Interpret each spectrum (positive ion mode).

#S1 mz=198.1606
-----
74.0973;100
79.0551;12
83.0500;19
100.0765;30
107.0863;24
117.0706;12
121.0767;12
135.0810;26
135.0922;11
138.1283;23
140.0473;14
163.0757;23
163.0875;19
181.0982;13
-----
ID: Ion formula probably C10H20N3O+. Another ion of the same compound would help confirm this. Confidence 0.83. Retention time: 9.4 min.
Peak formulas, by exact mass: 138.1283 C9H16N+ loss of CH4N2O; 135.0922 C8H11N2+ loss of C2H9NO; 121.0767 C7H9N2+ loss of C3H11NO; 107.0863 C8H11+ loss of C2H9N3O; 100.0765 C5H10NO+ loss of C5H10N2; 83.0500 C5H7O+; 79.0551 C6H7+; 74.0973 C4H12N+

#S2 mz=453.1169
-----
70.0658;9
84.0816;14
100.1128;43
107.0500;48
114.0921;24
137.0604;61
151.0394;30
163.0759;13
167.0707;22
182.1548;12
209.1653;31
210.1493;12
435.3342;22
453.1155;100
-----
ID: Fragments with one fitting formula: 151.0394 C8H7O3+, 137.0604 C8H9O2+, 114.0921 C6H12NO+, 107.0500 C7H7O+, 100.1128 C6H14N+, 84.0816 C5H10N+, 70.0658 C4H8N+. No formula scored well. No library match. Retention time: 9.4 min.

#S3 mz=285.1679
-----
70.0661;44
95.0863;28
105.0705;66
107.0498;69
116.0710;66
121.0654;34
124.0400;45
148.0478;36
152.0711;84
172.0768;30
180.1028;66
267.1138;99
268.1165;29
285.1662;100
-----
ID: Fragments with one fitting formula: 105.0705 C8H9+, 95.0863 C7H11+. No formula scored well. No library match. Retention time: 9.4 min.

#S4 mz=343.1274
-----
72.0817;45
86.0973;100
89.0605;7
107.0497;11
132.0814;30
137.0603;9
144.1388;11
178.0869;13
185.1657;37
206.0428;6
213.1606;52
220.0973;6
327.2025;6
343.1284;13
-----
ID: Ion C16H20N2NaO5+, likely [M+Na]+ of C16H20N2O5; structure open. Another ion of the same compound would help confirm this. Confidence 0.89. Retention time: 9.4 min.
Peak formulas, by exact mass: 343.1284 C16H20N2NaO5+ (precursor); 220.0973 C12H14NO3+; 206.0428 C8H9NNaO4+; 178.0869 C10H12NO2+; 137.0603 C8H9O2+; 132.0814 C9H10N+; 107.0497 C7H7O+; 89.0605 C4H9O2+; 86.0973 C5H12N+; 72.0817 C4H10N+

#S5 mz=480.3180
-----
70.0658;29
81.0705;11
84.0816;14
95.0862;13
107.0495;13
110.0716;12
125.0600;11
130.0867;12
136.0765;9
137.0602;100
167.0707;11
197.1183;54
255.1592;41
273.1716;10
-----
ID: The ion is C23H46NO9+. A better scan would help confirm this. Confidence 0.91. Retention time: 9.4 min.
Peak formulas, by exact mass: 273.1716 C14H25O5+; 197.1183 C11H17O3+; 167.0707 C9H11O3+; 137.0602 C8H9O2+; 125.0600 C7H9O2+; 107.0495 C7H7O+; 95.0862 C7H11+; 81.0705 C6H9+

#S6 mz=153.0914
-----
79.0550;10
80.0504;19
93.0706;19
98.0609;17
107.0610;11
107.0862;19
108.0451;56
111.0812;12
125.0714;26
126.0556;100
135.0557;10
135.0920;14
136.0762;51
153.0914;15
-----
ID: Ion C9H13O2+, likely [M+H]+ of C9H12O2; structure open. Much of the strong signal is not assigned to this ion. Retention time: 9.4 min.

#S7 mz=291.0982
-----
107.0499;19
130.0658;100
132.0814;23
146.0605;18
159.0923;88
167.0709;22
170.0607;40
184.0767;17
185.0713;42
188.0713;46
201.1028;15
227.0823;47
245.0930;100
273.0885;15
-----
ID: Tentatively Malonyltryptophan, O=C(O)CC(=O)NC(Cc1c[nH]c2ccccc12)C(=O)O (C14H14N2O5, [M+H]+). Class: Carboxylic acids and derivatives. Confidence 0.57. Retention time: 9.4 min.
Candidates for C14H14N2O5 [M+H]+, with the chance of each: 0.57 Malonyltryptophan, O=C(O)CC(=O)NC(Cc1c[nH]c2ccccc12)C(=O)O; 0.43 other
Peak formulas, by exact mass: 273.0885 C14H13N2O4+ loss of H2O; 245.0930 C13H13N2O3+ loss of CH2O2; 227.0823 C13H11N2O2+ loss of CH2O2 + H2O; 201.1028 C12H13N2O+ loss of C2H2O4; 188.0713 C11H10NO2+; 185.0713 C11H9N2O+; 184.0767 C12H10NO+; 170.0607 C11H8NO+; 167.0709 C9H11O3+; 159.0923 C10H11N2+; 146.0605 C9H8NO+; 132.0814 C9H10N+; 130.0658 C9H8N+; 107.0499 C7H7O+

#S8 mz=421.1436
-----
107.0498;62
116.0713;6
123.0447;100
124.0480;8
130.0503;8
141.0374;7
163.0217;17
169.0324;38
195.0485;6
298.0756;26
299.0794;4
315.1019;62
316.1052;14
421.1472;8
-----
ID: Ion C20H25N2O6S+, likely [M+H]+ of C20H24N2O6S; structure open. Confidence 0.84. Retention time: 9.4 min.
Peak formulas, by exact mass: 421.1472 C20H25N2O6S+ (precursor); 315.1019 C13H19N2O5S+; 298.0756 C13H16NO5S+; 195.0485 C10H11O2S+; 169.0324 C8H9O2S+; 163.0217 C9H7OS+; 141.0374 C7H9OS+; 130.0503 C5H8NO3+; 123.0447 C7H7O2+; 116.0713 C5H10NO2+; 107.0498 C7H7O+

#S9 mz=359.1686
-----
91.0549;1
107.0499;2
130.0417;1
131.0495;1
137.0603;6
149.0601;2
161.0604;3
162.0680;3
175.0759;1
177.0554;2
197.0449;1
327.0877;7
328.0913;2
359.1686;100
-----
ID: Fragments with one fitting formula: 131.0495 C9H7O+, 107.0499 C7H7O+, 91.0549 C7H7+. No formula scored well. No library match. Retention time: 9.4 min.

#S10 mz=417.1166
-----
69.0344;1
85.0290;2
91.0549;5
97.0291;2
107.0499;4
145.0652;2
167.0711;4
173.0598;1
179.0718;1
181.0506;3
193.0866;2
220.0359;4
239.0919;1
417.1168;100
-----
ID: Fragments with one fitting formula: 145.0652 C10H9O+, 107.0499 C7H7O+, 97.0291 C5H5O2+, 91.0549 C7H7+, 85.0290 C4H5O2+. No formula scored well. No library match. Retention time: 9.4 min.

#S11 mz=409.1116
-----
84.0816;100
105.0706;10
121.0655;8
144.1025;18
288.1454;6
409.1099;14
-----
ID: Fragments with one fitting formula: 144.1025 C7H14NO2+, 121.0655 C8H9O+, 105.0706 C8H9+, 84.0816 C5H10N+. No formula scored well. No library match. Retention time: 9.4 min.

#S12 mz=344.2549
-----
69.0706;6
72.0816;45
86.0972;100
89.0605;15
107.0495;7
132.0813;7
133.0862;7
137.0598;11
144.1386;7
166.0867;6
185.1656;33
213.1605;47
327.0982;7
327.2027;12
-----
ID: [M+H]+ of C17H33N3O4; a weak lead is Val-Leu-Ile, CCC(C)C(NC(=O)C(CC(C)C)NC(=O)C(N)C(C)C)C(=O)O or something close to it. Class: Polypeptides. Confidence 0.51. Retention time: 9.4 min.
Candidates for C17H33N3O4 [M+H]+, with the chance of each: 0.06 Val-Ile-Ile, CCC(C)C(NC(=O)C(NC(=O)C(N)C(C)C)C(C)CC)C(=O)O; 0.04 Val-Ile-Leu, CCC(C)C(NC(=O)C(N)C(C)C)C(=O)NC(CC(C)C)C(=O)O; 0.03 Val-Leu-Ile, CCC(C)C(NC(=O)C(CC(C)C)NC(=O)C(N)C(C)C)C(=O)O; 0.87 other
Peak formulas, by exact mass: 213.1605 C11H21N2O2+; 185.1656 C10H21N2O+; 166.0867 C9H12NO2+; 144.1386 C8H18NO+; 137.0598 C8H9O2+; 132.0813 C9H10N+; 107.0495 C7H7O+; 86.0972 C5H12N+; 72.0816 C4H10N+; 69.0706 C5H9+

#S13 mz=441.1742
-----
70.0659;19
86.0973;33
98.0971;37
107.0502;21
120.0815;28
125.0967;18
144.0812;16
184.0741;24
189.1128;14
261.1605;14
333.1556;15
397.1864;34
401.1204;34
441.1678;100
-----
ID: Precursor loses CO2 to 397.1864. Fragments with one fitting formula: 144.0812 C10H10N+, 125.0967 C8H13O+, 120.0815 C8H10N+, 107.0502 C7H7O+, 98.0971 C6H12N+, 86.0973 C5H12N+, 70.0659 C4H8N+. No formula scored well. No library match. Retention time: 9.4 min.

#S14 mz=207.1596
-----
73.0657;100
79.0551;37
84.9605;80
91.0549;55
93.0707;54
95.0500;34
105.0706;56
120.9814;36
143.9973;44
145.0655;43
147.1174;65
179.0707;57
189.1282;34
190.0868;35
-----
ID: Ion formula probably C10H23O4+. Retention time: 9.4 min.

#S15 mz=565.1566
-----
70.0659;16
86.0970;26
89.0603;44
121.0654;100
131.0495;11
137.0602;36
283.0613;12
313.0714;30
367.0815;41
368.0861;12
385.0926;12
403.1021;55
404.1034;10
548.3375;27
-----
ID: Fragments with one fitting formula: 131.0495 C9H7O+, 121.0654 C8H9O+, 89.0603 C4H9O2+, 86.0970 C5H12N+, 70.0659 C4H8N+. No formula scored well. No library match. Retention time: 9.4 min.

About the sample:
Sample origin: Cyrtopodium glutiniferum
Instrument: Q Exactive Plus
Study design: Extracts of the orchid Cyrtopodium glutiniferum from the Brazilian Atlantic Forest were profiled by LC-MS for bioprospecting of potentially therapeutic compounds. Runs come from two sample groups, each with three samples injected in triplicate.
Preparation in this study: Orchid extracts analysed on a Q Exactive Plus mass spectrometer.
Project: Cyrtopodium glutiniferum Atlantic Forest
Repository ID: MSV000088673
